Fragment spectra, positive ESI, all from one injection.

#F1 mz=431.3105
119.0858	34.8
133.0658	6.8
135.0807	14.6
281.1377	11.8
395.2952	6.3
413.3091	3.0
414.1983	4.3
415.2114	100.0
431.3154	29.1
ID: Small ions: 135.0807 C9H11O+, 119.0858 C9H11+. RT = 0.8 min

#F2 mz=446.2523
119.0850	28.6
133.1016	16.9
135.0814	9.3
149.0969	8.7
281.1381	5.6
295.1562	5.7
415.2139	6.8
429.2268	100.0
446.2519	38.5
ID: Precursor loses NH3 to 429.2268. Tentative formulas, best first: C25H36NO6+ 0.82. If right, neutral C25H32O6, [M+NH4]+. Under C25H36NO6+: fragment formulas: 429.2268 C25H33O6+, 415.2139 C24H31O6+, 281.1381 C15H21O5+, 149.0969 C10H13O+, 135.0814 C9H11O+, 133.1016 C10H13+, 119.0850 C9H11+. RT = 0.9 min

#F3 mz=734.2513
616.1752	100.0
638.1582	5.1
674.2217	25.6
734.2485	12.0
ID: Tentative formulas, best first: C35H41N3NaO13+ 0.08. RT = 1.0 min

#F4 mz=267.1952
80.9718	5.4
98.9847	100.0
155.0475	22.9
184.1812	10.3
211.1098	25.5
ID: Best ion formula, uncertain: C16H27O3+. This ion alone may not settle the call. Much of the strong signal is not assigned to this ion. RT = 1.1 min

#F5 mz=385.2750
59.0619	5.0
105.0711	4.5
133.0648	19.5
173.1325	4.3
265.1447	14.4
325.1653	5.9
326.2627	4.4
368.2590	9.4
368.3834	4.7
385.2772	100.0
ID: Small ions: 173.1325 C13H17+. RT = 1.2 min

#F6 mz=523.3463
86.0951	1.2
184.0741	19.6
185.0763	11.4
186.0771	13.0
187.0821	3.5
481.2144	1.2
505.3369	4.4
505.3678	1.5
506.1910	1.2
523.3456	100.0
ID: Precursor loses H2O to 505.3369. Tentative formulas, best first: C27H47N4O6+ 0.08. RT = 1.2 min

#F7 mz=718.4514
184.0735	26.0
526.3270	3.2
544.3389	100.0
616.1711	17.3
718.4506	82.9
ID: Tentative formulas, best first: C40H64NO10+ 0.24. RT = 1.2 min

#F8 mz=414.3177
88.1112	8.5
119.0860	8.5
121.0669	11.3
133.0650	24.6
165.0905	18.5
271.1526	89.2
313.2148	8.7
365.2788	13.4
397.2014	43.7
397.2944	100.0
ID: Small ions: 119.0860 C9H11+. RT = 1.5 min

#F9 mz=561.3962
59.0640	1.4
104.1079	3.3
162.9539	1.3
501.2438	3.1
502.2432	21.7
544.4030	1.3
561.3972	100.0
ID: Best ion formula, uncertain: C28H58NaO9+. This ion alone may not settle the call. RT = 1.7 min

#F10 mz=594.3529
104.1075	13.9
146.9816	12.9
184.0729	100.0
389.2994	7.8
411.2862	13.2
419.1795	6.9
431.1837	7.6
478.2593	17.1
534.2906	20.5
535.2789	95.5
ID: Precursor loses C3H9N to 535.2789. Small ions: 104.1075 C5H14NO+. RT = 1.8 min

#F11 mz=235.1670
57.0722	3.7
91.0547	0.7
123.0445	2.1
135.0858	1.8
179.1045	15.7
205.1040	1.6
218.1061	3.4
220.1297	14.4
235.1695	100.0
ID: Precursor loses C4H8 to 179.1045. RT = 2.2 min

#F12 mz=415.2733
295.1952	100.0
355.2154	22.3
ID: Tentative formulas, best first: C20H39N4O3S+ 0.10. RT = 2.3 min

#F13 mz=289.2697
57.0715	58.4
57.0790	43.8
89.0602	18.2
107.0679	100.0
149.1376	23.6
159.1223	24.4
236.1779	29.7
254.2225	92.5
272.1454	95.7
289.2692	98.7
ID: Small ions: 89.0602 C4H9O2+. Often a marker: 89.0602 (polyethylene glycol unit); isomers are possible. RT = 2.4 min

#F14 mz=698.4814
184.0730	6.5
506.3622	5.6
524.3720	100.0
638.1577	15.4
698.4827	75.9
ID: Tentative formulas, best first: C38H68NO10+ 0.27. RT = 2.4 min

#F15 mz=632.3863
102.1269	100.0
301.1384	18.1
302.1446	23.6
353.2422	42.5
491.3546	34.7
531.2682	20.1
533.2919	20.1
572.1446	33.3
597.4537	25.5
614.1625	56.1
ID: Unassigned. RT = 2.7 min

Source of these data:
Run type: pooled QC
Method: QTOF positive mode
Study: Metabolomics Workbench ST000683 - GNPS - Untargeted Lipidomics for hepatic lipid profile wild type versus knockout
